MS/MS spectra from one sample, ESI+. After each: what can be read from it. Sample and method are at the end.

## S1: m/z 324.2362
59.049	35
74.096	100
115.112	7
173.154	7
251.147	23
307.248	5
Likely formula C19H33NOS ([M+H]+, ion C19H34NOS+). Confidence 0.74. Elutes at 402 s.
Peak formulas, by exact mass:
251.147 C15H23OS+ (loss of C4H11N)
115.112 C7H15O+
74.096 C4H12N+
59.049 C3H7O+

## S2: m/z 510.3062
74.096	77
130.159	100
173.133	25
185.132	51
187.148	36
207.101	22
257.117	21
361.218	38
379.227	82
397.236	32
Formula candidates: C27H44NO8+ (score 0.68, explains 100%). If C27H44NO8+: fragments: 397.236 C25H33O4+, 379.227 C25H31O3+, 361.218 C25H29O2+, 257.117 C16H17O3+, 207.101 C12H15O3+, 187.148 C14H19+, 185.132 C14H17+, 173.133 C13H17+. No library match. Elutes at 386 s.

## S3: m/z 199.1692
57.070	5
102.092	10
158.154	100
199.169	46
Likely formula C12H22O2 ([M+H]+, ion C12H23O2+). Much of the strong signal is not assigned to this ion. Elutes at 448 s.

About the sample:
Species named by the depositors: Cyanobacteria
Acquired on: Q Exactive
Preparation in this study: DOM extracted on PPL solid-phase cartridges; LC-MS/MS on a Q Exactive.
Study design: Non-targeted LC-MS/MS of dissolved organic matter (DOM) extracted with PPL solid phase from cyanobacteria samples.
Material: dissolved organic matter PPL extract
Extract: PPL solid phase extraction
Project: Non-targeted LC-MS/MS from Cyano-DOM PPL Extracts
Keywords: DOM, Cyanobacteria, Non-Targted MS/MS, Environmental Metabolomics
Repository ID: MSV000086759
